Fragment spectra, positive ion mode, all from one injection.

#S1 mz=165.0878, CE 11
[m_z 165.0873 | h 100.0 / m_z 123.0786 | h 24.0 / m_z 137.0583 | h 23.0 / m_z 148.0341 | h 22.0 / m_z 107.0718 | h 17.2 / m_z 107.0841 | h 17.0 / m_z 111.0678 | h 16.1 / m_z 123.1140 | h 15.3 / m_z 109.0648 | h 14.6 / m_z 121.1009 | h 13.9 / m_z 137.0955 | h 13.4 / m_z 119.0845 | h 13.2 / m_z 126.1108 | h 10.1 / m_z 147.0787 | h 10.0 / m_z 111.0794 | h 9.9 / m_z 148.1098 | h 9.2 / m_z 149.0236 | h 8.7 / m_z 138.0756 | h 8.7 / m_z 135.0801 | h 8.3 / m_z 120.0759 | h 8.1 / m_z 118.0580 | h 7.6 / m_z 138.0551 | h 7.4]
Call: Ion formula probably C8H14NaO2+. It comes off at 5.0 min.

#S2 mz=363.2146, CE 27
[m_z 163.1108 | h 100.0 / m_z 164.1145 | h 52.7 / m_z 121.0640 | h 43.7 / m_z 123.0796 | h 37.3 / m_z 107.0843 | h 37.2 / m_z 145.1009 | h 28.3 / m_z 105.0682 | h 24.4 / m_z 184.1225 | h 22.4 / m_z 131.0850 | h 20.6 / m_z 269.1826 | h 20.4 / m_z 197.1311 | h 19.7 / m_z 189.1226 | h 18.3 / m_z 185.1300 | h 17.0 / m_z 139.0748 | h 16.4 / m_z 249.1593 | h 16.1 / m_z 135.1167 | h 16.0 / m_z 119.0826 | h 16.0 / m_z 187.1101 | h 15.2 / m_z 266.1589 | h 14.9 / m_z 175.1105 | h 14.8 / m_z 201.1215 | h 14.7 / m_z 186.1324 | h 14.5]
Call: Likely Hydrocortisone, CC12CCC(=O)C=C1CCC1C2C(O)CC2(C)C1CCC2(O)C(=O)CO or a close isomer (C21H30O5, [M+H]+). Estimated probability 0.80. It comes off at 5.1 min.
Peaks: 197.1311 C15H17+ (loss of C6H14O5); 187.1101 C13H15O+ (loss of C8H16O4); 184.1225 C14H16+•; 175.1105 C12H15O+ (loss of C9H16O4); 163.1108 C11H15O+; 145.1009 C11H13+; 139.0748 C8H11O2+; 135.1167 C10H15+; 131.0850 C10H11+; 123.0796 C8H11O+; 121.0640 C8H9O+; 107.0843 C8H11+; 105.0682 C8H9+
Candidates for C21H30O5 [M+H]+, with the chance of each: Hydrocortisone, CC12CCC(=O)C=C1CCC1C2C(O)CC2(C)C1CCC2(O)C(=O)CO: 36%; 18-hydroxycorticosterone, CC12CCC(=O)C=C1CCC1C2C(O)CC2(CO)C(C(=O)CO)CCC12: 18%; COC(=O)C1(O)CCC2C3CC=C4CC(=O)CCC4(C)C3C(O)CC21C: 6%; CC12CCC(=O)C=C1CCC(C1CCC(O)(C(=O)CO)C1(C)C)C2C=O: 4%; not listed: 36%

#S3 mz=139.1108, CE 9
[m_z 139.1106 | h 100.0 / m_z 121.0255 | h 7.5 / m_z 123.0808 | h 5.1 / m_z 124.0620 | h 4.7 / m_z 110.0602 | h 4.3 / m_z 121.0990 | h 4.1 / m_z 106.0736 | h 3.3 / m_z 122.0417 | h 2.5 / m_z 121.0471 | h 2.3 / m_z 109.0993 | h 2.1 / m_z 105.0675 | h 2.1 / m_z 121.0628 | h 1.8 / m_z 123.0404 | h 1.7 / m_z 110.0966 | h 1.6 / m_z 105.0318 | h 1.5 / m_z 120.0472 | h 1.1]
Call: Composition C9H15O+; not identified further. Another ion of the same compound would help confirm this. It comes off at 5.1 min.

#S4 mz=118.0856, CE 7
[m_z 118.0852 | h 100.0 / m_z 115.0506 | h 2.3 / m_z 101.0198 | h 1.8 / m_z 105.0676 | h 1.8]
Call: Composition C5H12NO2+; not identified further. May be an in-source fragment. It comes off at 4.9 min.

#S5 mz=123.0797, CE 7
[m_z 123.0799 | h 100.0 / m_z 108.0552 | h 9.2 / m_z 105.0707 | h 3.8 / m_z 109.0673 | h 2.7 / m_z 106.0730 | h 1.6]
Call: Composition C8H11O+; not identified further. A better scan would help confirm this. Estimated probability 0.95. It comes off at 5.0 min.
Peaks: 123.0799 C8H11O+ (precursor); 108.0552 C7H8O+•

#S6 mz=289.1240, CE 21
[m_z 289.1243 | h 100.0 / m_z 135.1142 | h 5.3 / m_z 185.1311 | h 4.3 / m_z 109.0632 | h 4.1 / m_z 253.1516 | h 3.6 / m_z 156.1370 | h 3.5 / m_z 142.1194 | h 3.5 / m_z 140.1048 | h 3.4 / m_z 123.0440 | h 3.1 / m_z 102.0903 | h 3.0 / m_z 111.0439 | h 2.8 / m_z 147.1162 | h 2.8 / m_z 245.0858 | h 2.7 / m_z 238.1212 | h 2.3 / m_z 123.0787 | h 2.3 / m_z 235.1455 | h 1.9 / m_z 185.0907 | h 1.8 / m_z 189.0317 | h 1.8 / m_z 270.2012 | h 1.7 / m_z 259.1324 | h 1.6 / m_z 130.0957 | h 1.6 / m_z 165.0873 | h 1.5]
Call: Small ions: 147.1162 C11H15+, 130.0957 C5H12N3O+, 123.0440 C7H7O2+, 111.0439 C6H7O2+. It comes off at 4.9 min.

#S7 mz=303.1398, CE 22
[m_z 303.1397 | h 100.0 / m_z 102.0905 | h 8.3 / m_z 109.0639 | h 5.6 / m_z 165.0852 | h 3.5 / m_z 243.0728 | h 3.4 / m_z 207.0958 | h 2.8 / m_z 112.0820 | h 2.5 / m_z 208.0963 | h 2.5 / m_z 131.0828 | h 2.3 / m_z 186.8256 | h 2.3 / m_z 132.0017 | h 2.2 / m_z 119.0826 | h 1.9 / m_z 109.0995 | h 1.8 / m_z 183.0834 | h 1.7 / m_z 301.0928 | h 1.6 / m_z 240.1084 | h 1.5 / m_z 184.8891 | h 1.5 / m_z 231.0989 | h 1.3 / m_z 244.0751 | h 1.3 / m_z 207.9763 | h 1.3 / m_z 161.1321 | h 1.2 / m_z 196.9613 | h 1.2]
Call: Small ions: 161.1321 C12H17+. It comes off at 5.1 min.

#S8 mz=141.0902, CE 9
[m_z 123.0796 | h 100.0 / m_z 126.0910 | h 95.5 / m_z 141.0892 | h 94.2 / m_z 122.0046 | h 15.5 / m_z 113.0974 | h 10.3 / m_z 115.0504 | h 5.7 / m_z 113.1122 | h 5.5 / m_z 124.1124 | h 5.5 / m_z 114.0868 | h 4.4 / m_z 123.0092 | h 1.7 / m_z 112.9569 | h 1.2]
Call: Composition C8H13O2+; not identified further. A better scan would help confirm this. It comes off at 4.9 min.

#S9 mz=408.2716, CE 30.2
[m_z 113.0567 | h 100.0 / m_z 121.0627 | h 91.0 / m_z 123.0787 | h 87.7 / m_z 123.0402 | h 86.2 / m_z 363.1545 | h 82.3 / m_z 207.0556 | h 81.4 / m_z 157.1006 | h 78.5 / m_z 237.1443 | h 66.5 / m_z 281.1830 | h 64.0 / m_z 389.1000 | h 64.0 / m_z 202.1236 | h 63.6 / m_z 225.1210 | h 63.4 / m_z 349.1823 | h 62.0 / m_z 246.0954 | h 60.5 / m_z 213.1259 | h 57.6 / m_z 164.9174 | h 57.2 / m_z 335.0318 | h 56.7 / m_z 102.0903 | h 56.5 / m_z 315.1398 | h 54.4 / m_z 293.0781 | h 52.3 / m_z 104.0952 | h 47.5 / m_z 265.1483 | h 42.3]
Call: Ion formula probably C23H38NO5+. Some main peaks are unassigned, so the spectrum may be mixed. It comes off at 4.8 min.

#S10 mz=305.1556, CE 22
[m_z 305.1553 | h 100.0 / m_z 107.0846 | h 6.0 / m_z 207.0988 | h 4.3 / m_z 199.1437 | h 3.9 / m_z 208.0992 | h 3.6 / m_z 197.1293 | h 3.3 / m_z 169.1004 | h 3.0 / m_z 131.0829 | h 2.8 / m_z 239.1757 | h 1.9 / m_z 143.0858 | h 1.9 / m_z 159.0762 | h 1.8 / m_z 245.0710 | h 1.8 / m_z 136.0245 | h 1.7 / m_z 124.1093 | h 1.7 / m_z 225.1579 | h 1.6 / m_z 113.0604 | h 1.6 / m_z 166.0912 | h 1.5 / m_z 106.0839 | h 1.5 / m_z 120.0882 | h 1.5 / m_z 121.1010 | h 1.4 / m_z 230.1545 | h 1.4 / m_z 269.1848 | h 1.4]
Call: Ion formula probably C12H26NaO7+. Another ion of the same compound would help confirm this. It comes off at 4.9 min.

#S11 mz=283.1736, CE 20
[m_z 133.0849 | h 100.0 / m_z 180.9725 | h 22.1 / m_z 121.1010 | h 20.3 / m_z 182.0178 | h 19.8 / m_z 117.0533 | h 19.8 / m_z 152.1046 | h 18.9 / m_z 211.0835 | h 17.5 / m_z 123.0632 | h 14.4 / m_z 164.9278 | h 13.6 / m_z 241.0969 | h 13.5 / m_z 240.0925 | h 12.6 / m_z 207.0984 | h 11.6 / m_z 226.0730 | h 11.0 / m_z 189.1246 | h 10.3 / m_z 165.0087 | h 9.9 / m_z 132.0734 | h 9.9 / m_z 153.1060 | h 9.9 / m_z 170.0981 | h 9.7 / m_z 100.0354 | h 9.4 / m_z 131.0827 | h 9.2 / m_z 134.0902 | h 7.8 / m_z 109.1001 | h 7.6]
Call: Ion formula probably C12H27O7+. A better scan would help confirm this. Some main peaks are unassigned, so the spectrum may be mixed. It comes off at 4.9 min.

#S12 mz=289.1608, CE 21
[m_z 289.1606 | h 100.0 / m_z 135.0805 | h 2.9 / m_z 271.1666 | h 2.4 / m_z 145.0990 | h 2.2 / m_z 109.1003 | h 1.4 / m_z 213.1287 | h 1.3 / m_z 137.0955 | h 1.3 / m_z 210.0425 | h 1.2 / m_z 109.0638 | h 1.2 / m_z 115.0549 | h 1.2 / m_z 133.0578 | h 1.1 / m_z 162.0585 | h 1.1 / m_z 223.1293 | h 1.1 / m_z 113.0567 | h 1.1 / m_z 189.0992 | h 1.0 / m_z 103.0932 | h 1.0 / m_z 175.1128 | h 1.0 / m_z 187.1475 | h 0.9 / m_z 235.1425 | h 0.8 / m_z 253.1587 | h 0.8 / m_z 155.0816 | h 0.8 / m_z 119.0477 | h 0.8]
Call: Small ions: 137.0955 C9H13O+, 109.1003 C8H13+. It comes off at 5.0 min.

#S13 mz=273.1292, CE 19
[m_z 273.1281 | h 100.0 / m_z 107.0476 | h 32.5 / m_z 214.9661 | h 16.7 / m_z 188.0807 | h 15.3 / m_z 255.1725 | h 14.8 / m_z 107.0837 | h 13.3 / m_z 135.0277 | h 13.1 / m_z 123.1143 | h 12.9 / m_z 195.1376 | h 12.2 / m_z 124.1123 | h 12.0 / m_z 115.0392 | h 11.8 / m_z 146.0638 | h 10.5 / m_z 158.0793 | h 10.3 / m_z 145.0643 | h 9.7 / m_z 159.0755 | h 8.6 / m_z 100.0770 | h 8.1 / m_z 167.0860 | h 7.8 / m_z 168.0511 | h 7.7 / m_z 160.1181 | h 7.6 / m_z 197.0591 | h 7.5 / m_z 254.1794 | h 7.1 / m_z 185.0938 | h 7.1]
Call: Unknown. It comes off at 5.0 min.

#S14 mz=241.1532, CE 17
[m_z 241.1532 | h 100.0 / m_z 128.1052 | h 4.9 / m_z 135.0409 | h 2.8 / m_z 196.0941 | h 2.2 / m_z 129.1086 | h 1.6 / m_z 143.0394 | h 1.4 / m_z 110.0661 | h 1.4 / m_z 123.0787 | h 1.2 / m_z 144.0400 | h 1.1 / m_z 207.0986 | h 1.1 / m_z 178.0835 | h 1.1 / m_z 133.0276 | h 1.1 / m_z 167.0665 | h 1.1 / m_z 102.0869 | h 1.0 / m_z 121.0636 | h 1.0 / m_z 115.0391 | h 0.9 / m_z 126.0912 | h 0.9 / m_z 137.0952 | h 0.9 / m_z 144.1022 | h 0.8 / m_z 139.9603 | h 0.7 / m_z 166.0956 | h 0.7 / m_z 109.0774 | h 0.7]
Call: Ion formula probably C12H21N2O3+. It comes off at 5.0 min.

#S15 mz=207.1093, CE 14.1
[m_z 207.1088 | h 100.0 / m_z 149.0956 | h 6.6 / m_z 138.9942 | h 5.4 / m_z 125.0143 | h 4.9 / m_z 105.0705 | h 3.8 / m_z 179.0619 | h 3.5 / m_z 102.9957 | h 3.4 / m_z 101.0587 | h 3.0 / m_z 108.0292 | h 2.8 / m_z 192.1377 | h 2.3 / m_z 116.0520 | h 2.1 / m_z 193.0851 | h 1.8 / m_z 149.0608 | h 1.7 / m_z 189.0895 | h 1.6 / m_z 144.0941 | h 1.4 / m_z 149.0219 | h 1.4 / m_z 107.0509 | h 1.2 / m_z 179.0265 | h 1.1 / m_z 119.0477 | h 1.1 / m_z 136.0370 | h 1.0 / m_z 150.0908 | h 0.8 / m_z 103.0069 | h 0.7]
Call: Composition C9H16N2NaO2+; not identified further. Another ion of the same compound would help confirm this. It comes off at 4.9 min.

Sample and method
Organism: Homo sapiens
Acquired on: Agilent 6550 QTOF
Material: follicular fluid
Method: RPLC positive mode
This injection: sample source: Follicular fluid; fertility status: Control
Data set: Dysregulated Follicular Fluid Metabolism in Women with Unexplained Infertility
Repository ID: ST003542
